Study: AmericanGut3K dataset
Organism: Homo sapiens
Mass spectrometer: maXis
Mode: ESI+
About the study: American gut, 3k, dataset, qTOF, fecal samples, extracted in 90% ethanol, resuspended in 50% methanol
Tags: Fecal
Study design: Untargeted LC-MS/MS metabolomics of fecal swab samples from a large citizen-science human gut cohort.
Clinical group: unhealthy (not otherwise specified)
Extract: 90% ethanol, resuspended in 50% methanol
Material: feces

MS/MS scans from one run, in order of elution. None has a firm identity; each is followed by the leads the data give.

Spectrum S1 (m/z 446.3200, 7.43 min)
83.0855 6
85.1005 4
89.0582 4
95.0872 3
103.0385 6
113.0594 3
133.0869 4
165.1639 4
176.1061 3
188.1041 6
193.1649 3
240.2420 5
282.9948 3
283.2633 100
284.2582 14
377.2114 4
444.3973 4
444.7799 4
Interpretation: Small ions: 103.0385 C4H7O3+, 83.0855 C6H11+.

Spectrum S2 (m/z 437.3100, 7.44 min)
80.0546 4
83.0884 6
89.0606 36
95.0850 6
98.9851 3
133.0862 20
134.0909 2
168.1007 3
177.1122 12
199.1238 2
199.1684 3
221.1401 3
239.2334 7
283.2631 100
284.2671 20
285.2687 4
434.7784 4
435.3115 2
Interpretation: Small ions: 95.0850 C7H11+.

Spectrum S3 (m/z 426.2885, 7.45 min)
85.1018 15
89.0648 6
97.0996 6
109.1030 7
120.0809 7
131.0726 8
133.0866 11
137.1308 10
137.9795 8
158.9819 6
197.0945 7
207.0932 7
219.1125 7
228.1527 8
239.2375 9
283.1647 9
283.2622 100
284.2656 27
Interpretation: Small ions: 120.0809 C8H10N+, 85.1018 C6H13+.

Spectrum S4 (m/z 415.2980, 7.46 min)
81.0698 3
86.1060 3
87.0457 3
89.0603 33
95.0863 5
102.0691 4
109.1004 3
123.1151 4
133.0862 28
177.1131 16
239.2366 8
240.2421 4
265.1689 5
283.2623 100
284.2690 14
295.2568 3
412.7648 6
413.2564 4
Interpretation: Small ions: 89.0603 C4H9O2+. Possible markers: 89.0603 (polyethylene glycol unit).

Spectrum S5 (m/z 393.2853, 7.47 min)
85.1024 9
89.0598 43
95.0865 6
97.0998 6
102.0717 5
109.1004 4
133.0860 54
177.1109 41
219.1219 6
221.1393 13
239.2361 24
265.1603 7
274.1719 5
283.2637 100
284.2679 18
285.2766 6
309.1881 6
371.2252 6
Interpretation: Ranked ion formulas (unconfirmed): C20H41O7+ 0.65. The first would be C20H40O7 as [M+H]+. Under C20H41O7+: fragment formulas: 285.2766 C18H37O2+, 283.2637 C18H35O2+, 239.2361 C16H31O+, 221.1393 C10H21O5+, 219.1219 C10H19O5+, 109.1004 C8H13+, 89.0598 C4H9O2+.

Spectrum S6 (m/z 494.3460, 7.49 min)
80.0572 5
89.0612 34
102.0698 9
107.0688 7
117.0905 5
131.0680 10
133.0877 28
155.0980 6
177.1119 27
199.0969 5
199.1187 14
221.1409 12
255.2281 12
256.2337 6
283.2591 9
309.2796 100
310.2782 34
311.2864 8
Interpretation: Ion formula probably C28H48NO6+. A better scan would help confirm this.
Peaks:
117.0905 C6H13O2+
199.0969 C10H15O4+
309.2796 C20H37O2+ (loss of C8H11NO4)

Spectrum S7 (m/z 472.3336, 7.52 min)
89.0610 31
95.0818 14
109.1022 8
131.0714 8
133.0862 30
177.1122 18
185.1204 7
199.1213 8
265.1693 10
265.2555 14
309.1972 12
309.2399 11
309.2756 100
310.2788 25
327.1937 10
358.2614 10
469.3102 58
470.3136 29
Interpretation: Not annotated.

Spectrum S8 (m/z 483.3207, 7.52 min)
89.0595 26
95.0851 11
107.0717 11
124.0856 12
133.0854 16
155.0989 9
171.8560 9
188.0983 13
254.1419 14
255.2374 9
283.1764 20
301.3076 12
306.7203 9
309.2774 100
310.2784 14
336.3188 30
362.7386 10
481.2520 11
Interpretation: Small ions: 95.0851 C7H11+, 89.0595 C4H9O2+. Possible markers: 89.0595 (polyethylene glycol unit).

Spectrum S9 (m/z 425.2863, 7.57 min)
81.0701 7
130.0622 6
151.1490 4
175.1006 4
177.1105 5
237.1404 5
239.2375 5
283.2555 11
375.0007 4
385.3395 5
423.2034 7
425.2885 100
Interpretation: Ion formula probably C22H42NaO6+. A better scan would help confirm this.

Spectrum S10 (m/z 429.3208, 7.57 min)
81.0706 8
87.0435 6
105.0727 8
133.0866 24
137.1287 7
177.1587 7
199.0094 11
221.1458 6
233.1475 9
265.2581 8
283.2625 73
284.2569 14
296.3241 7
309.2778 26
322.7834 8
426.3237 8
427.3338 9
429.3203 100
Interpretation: Ion formula probably C24H45O6+.
Peaks:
81.0706 C6H9+
87.0435 C4H7O2+
283.2625 C18H35O2+ (loss of C6H10O4)
309.2778 C20H37O2+ (loss of C4H8O4)
429.3203 C24H45O6+ (precursor)

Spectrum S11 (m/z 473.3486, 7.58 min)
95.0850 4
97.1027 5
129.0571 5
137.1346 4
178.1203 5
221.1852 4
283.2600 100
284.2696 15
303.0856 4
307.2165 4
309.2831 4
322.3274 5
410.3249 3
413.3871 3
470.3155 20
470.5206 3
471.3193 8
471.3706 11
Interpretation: Ion formula probably C26H49O7+. A better scan would help confirm this. Some main peaks are unassigned, so the spectrum may be mixed.

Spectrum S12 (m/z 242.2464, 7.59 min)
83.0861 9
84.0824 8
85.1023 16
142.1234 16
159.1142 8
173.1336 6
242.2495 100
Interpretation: Ion formula probably C15H32NO+. A better scan would help confirm this.

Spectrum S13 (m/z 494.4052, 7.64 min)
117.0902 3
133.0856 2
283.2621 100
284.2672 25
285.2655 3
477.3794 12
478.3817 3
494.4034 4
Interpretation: Ion formula C26H56NO7+; adduct and structure open. Some main peaks are unassigned, so the spectrum may be mixed.

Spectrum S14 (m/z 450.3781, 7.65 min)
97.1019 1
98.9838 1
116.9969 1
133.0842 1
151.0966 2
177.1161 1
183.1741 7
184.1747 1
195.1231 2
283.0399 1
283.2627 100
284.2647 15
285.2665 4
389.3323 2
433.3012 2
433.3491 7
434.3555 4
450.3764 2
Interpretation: Ion formula C24H52NO6+; adduct and structure open. Some main peaks are unassigned, so the spectrum may be mixed.

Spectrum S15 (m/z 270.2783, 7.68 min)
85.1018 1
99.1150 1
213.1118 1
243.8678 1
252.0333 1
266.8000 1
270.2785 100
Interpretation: Ion formula probably C17H36NO+.
